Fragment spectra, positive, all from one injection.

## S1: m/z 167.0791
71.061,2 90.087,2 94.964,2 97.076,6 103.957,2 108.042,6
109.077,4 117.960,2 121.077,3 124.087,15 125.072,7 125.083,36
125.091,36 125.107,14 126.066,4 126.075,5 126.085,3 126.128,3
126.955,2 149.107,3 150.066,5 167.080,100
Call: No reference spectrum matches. No confident formula. Small ions: 126.066 C5H8N3O+, 125.083 C5H9N4+, 125.072 C6H9N2O+, 97.076 C5H9N2+, 71.061 C3H7N2+. Elutes at 612 s.

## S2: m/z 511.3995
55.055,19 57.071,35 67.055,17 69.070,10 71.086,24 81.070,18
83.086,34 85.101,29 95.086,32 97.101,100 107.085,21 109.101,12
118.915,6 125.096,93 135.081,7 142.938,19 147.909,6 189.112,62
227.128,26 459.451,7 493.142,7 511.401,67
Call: Tentative composition C30H55O6+. Elutes at 430 s.
Fragment ions: 511.401 = precursor; 227.128 = C12H19O4+; 189.112 = C9H17O4+; 135.081 = C9H11O+; 125.096 = C8H13O+; 109.101 = C8H13+; 107.085 = C8H11+; 97.101 = C7H13+; 95.086 = C7H11+; 85.101 = C6H13+; 83.086 = C6H11+; 81.070 = C6H9+; 71.086 = C5H11+; 69.070 = C5H9+; 67.055 = C5H7+; 57.071 = C4H9+; 55.055 = C4H7+

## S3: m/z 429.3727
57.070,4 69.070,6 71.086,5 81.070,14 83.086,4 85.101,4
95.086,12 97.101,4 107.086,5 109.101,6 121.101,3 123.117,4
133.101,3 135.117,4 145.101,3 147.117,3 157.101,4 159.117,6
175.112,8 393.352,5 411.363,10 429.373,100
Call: [M+H]+ of C29H48O2; a weak lead is CCC(CCC(C)C1CCC2C3C(=O)C=C4CC(O)CCC4(C)C3CCC12C)C(C)C or something close to it. Elutes at 447 s.
Structure candidates for C29H48O2 [M+H]+, most likely first: CCC(CCC(C)C1CCC2C3C(=O)C=C4CC(O)CCC4(C)C3CCC12C)C(C)C, p=29%; Stigmastane-3,6-dione, CCC(CCC(C)C1CCC2C3CC(=O)C4CC(=O)CCC4(C)C3CCC12C)C(C)C, p=8%; CCC(CCC(C)C1CCC2C3C(C=O)=C4CC(O)CCC4(C)C3CCC12C)C(C)C, p=4%; CCC(CCC(C)C1CCC2C3C(=O)C(=O)C4CCCCC4(C)C3CCC12C)C(C)C, p=3%; none of these, p=56%
Fragment ions: 429.373 = precursor; 411.363 = C29H47O+ loss of H2O; 393.352 = C29H45+ loss of 2 H2O; 175.112 = C12H15O+; 159.117 = C12H15+; 157.101 = C12H13+; 147.117 = C11H15+; 145.101 = C11H13+; 135.117 = C10H15+; 133.101 = C10H13+; 123.117 = C9H15+; 121.101 = C9H13+; 109.101 = C8H13+; 107.086 = C8H11+; 97.101 = C7H13+; 95.086 = C7H11+; 85.101 = C6H13+; 83.086 = C6H11+; 81.070 = C6H9+; 71.086 = C5H11+; 69.070 = C5H9+; 57.070 = C4H9+

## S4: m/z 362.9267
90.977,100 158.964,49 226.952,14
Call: Likely salt cluster ion: C5H5O10Na6+. Elutes at 614 s.

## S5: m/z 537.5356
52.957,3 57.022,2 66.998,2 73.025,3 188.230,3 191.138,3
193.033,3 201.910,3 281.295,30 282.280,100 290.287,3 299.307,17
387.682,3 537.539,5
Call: [M+H]+ of C34H68N2O2; probably N-[2-(hexadecanoylamino)ethyl]hexadecanamide, CCCCCCCCCCCCCCCC(=O)NCCNC(=O)CCCCCCCCCCCCCCC or a near isomer. Class: Fatty Acyls. Elutes at 579 s.
Structure candidates for C34H68N2O2 [M+H]+, most likely first: N-[2-(hexadecanoylamino)ethyl]hexadecanamide, CCCCCCCCCCCCCCCC(=O)NCCNC(=O)CCCCCCCCCCCCCCC, p=72%; 2-hexyl-N-[2-(2-hexyldecanoylamino)ethyl]decanamide, CCCCCCCCC(CCCCCC)C(=O)NCCNC(=O)C(CCCCCC)CCCCCCCC, p=4%; none of these, p=24%
Fragment ions: 537.539 = precursor; 299.307 = C18H39N2O+; 282.280 = C18H36NO+; 281.295 = C18H37N2+

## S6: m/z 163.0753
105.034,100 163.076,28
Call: C10H11O2+; most likely C10H10O2 as [M+H]+. No structure assigned. Elutes at 450 s.
Structure candidates for C10H10O2 [M+H]+, most likely first: Allyl benzoate, C=CCOC(=O)c1ccccc1, p=37%; Benzoylacetone, CC(=O)CC(=O)c1ccccc1, p=25%; 1-(7-methoxycyclohepta-1,3,4,6-tetraen-1-yl)ethanone, COC1=CC=C=CC=C1C(C)=O, p=12%; none of these, p=26%
Fragment ions: 163.076 = precursor; 105.034 = C7H5O+ loss of C3H6O

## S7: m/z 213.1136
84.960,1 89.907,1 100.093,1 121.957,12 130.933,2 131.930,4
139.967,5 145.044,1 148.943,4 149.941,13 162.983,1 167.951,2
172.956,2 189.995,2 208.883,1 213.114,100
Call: Likely inorganic or metal-containing ion. Elutes at 615 s.

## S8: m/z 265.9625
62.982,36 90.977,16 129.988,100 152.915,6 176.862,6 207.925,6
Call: Likely inorganic or metal-containing ion. Elutes at 588 s.

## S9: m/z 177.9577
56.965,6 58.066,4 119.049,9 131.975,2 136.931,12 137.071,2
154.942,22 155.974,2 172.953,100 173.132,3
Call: Likely inorganic or metal-containing ion. Elutes at 624 s.

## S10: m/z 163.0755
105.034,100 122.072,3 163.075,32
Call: C10H11O2+; most likely C10H10O2 as [M+H]+. No structure assigned. Elutes at 573 s.
Structure candidates for C10H10O2 [M+H]+, most likely first: Allyl benzoate, C=CCOC(=O)c1ccccc1, p=34%; Benzoylacetone, CC(=O)CC(=O)c1ccccc1, p=8%; none of these, p=58%
Fragment ions: 163.075 = precursor; 105.034 = C7H5O+ loss of C3H6O

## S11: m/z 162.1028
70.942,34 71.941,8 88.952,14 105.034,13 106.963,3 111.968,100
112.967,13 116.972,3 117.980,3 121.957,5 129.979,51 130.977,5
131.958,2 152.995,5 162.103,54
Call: Tentative composition C9H12N3+. Much of the strong signal is not assigned to this ion. Elutes at 615 s.

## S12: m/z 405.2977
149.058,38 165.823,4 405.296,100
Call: Tentative composition C23H42NaO4+. A better scan would help confirm this. Elutes at 427 s.
Fragment ions: 405.296 = precursor; 149.058 = C7H10NaO2+

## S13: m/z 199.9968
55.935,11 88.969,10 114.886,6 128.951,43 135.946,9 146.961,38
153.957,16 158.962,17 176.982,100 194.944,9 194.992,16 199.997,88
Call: Likely inorganic or metal-containing ion. Elutes at 631 s.

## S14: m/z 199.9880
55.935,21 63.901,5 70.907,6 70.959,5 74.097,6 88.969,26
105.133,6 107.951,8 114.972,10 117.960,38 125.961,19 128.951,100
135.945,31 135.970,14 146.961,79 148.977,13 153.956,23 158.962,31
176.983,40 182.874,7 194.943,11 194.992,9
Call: Likely inorganic or metal-containing ion. Elutes at 622 s.

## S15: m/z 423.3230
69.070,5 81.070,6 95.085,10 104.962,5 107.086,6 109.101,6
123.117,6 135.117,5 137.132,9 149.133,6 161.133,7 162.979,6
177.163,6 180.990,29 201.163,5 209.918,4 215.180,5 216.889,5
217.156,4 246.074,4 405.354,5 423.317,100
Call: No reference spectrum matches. No confident formula. Small ions: 161.133 C12H17+, 149.133 C11H17+, 137.132 C10H17+, 135.117 C10H15+, 123.117 C9H15+, 109.101 C8H13+, 107.086 C8H11+, 95.085 C7H11+, 81.070 C6H9+, 69.070 C5H9+. Elutes at 441 s.

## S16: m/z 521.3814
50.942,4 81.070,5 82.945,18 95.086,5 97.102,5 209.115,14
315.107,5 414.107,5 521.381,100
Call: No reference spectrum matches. No confident formula. Small ions: 95.086 C7H11+, 81.070 C6H9+. Elutes at 430 s.

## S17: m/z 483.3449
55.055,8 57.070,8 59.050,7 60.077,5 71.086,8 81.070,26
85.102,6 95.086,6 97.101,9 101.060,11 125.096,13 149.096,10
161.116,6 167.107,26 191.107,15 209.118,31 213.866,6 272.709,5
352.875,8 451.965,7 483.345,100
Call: Tentative composition C29H48NaO4+. Another ion of the same compound would help confirm this. Elutes at 421 s.
Fragment ions: 483.345 = precursor; 209.118 = C12H17O3+; 191.107 = C12H15O2+; 167.107 = C10H15O2+; 149.096 = C10H13O+; 125.096 = C8H13O+; 101.060 = C5H9O2+; 97.101 = C7H13+; 95.086 = C7H11+; 85.102 = C6H13+; 81.070 = C6H9+; 71.086 = C5H11+; 59.050 = C3H7O+; 57.070 = C4H9+; 55.055 = C4H7+

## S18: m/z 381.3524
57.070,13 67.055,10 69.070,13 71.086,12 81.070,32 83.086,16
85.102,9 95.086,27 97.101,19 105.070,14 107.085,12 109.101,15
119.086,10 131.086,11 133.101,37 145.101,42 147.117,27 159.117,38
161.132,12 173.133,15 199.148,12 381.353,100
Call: C28H45+; most likely C28H48O2 as [M+H-2H2O]+. No structure assigned. Class: Steroids and steroid derivatives. Elutes at 428 s.
Fragment ions: 381.353 = precursor; 199.148 = C15H19+ loss of C13H26; 173.133 = C13H17+; 161.132 = C12H17+; 159.117 = C12H15+; 147.117 = C11H15+; 145.101 = C11H13+; 133.101 = C10H13+; 131.086 = C10H11+; 119.086 = C9H11+; 109.101 = C8H13+; 107.085 = C8H11+; 105.070 = C8H9+; 97.101 = C7H13+; 95.086 = C7H11+; 85.102 = C6H13+; 83.086 = C6H11+; 81.070 = C6H9+; 71.086 = C5H11+; 69.070 = C5H9+; 67.055 = C5H7+; 57.070 = C4H9+

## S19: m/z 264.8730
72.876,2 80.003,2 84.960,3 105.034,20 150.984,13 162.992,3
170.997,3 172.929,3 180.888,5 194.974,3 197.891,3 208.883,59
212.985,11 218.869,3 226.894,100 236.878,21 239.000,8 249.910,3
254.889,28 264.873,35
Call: Likely inorganic or metal-containing ion. Elutes at 618 s.

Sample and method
Species: Homo sapiens
Mass spectrometer: Q Exactive
Time: day 3
Treatment: bacteriophage therapy with antibiotics
Material: saliva swab
Clinical group: Staphylococcus aureus device infection
Method: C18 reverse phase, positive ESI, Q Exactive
Extract: methanol-water (4:1)
Title: Bacteriophage
MassIVE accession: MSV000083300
